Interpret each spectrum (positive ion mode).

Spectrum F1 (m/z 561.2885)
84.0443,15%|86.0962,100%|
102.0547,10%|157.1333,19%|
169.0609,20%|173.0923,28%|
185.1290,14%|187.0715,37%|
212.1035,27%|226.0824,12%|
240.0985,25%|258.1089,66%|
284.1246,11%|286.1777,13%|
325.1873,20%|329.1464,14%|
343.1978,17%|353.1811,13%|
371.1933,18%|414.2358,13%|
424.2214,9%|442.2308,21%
Small ions: 173.0923 C7H13N2O3+, 169.0609 C7H9N2O3+, 157.1333 C8H17N2O+, 102.0547 C4H8NO2+, 86.0962 C5H12N+, 84.0443 C4H6NO+. Possible markers: 86.0962 (leucine or isoleucine immonium). No formula scored well. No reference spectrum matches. RT = 2.5 min

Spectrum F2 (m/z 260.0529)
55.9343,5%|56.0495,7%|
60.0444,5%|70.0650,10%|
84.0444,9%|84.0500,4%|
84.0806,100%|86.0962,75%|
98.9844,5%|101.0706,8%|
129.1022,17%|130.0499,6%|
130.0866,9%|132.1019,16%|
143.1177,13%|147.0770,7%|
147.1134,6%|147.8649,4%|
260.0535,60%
Tentative composition C11H11NNaO5+. Another ion of the same compound would help confirm this. RT = 2.5 min

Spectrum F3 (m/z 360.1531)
70.0650,21% C4H8N+|72.0806,14% C4H10N+|
84.0444,11% C4H6NO+|84.0806,33% C5H10N+|
85.0840,10%|86.0962,36% C5H12N+|
100.0383,8% C4H6NO2+|116.0708,9% C5H10NO2+|
120.0808,8% C8H10N+|129.1021,15% C6H13N2O+|
130.0861,6% C6H12NO2+|134.0961,22% C9H12N+|
142.0856,13% C7H12NO2+|142.1226,8% C8H16NO+|
231.1128,14% C13H15N2O2+|260.0396,6% C10H9N2NaO5+•|
360.1540,100% precursor
Tentative composition C16H23N3NaO5+. Another ion of the same compound would help confirm this. Confidence 0.74. RT = 2.5 min

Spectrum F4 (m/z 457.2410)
70.0649,80% C4H8N+|72.0805,6% C4H10N+|
84.0441,4% C4H6NO+|84.0805,35% C5H10N+|
86.0961,30% C5H12N+|120.0805,9% C8H10N+|
127.0860,5% C6H11N2O+|128.1067,6% C7H14NO+|
129.1021,39% C6H13N2O+|130.0498,5% C5H8NO3+|
139.1227,8% C8H15N2+|144.0766,9% C5H10N3O2+|
167.1185,4% C9H15N2O+|172.0720,12% C6H10N3O3+|
173.0922,48% C7H13N2O3+|185.1649,6% C10H21N2O+|
195.1130,9% C10H15N2O2+|213.1230,6% C10H17N2O3+|
215.1381,8% C10H19N2O3+|226.1198,5%|
245.1136,100%|285.1567,12%
Tentative composition C19H33N6O7+. This spectrum alone may not be enough to confirm it. Confidence 0.62. RT = 2.6 min

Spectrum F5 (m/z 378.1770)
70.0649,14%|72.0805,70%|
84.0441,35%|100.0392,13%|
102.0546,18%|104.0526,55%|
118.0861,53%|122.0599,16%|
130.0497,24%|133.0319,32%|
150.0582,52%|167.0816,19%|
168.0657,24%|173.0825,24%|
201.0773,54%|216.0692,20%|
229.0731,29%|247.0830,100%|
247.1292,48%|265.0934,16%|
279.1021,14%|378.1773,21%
Small ions: 168.0657 C8H10NO3+, 167.0816 C8H11N2O2+, 130.0497 C5H8NO3+, 122.0599 C7H8NO+, 118.0861 C5H12NO2+, 102.0546 C4H8NO2+, 100.0392 C4H6NO2+, 84.0441 C4H6NO+, 72.0805 C4H10N+, 70.0649 C4H8N+. Possible markers: 84.0441 (glutamate or glutamine fragment). No formula scored well. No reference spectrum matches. RT = 2.6 min

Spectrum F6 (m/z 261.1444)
56.0495,2%|70.0651,59% C4H8N+|
84.0444,57% C4H6NO+|86.0600,6% C4H8NO+|
86.0964,100% C5H12N+|91.0543,2%|
98.0601,6% C5H8NO+|107.0492,37% C7H7O+|
113.0710,5% C5H9N2O+|114.0550,3%|
119.0493,3%|120.0809,4%|
130.0500,9% C5H8NO3+|132.1021,22% C6H14NO2+|
136.0759,36% C8H10NO+|142.0502,4%|
147.0443,3%|152.1072,2%|
154.0739,5%|155.0816,9% C7H11N2O2+|
198.1128,5% C10H16NO3+ (loss of CH5NO2)|244.1184,2%
Tentatively gamma-Glutamylleucine, CC(C)CC(NC(=O)CCC(N)C(=O)O)C(=O)O or a related isomer (C11H20N2O5, [M+H]+). Class: Carboxylic acids and derivatives. Confidence 0.67. RT = 2.6 min.
Structure candidates for C11H20N2O5 [M+H]+, most likely first: gamma-Glutamylleucine, CC(C)CC(NC(=O)CCC(N)C(=O)O)C(=O)O: 22%; gamma-Glu-Ile, CCC(C)C(NC(=O)CCC(N)C(=O)O)C(=O)O: 5%; other: 73%

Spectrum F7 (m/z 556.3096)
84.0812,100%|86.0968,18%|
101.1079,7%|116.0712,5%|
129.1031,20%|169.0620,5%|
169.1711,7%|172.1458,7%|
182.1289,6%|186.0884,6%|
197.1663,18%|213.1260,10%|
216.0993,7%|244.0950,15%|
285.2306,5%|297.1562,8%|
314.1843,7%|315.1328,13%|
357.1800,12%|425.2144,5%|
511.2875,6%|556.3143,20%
Small ions: 101.1079 C5H13N2+, 86.0968 C5H12N+, 84.0812 C5H10N+. Possible markers: 86.0968 (leucine or isoleucine immonium), 84.0812 (lysine or pipecolate immonium). No formula scored well. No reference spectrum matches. RT = 2.6 min

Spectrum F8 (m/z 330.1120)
70.0651,100% C4H8N+|72.0807,11% C4H10N+|
74.0600,12% C3H8NO+|84.0443,4%|
84.0807,4% C5H10N+|86.0964,9% C5H12N+|
97.0398,3%|100.0217,3%|
111.0552,5% C5H7N2O+|112.0215,4%|
118.0862,3%|128.0165,11% C5H6NOS+|
129.0482,3%|139.0325,4% C6H7N2S+|
141.1024,3%|153.1020,4% C8H13N2O+|
157.0431,38% C6H9N2OS+|171.1131,17% C8H15N2O2+|
185.0382,12% C7H9N2O2S+|199.1077,5% C9H15N2O3+|
213.0333,14% C8H9N2O3S+|229.1550,33%
Tentative composition C13H20N3O5S+. Confidence 0.63. RT = 2.7 min

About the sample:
Organism or sample type: Amycolatopsis japonicum
Instrument: Orbitrap ID-X
Preparation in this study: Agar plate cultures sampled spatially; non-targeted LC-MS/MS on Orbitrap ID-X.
Setting: agar plate
Title: Spatial Metabolomics of Amycolatopsis japonicum and different soil strain interactions
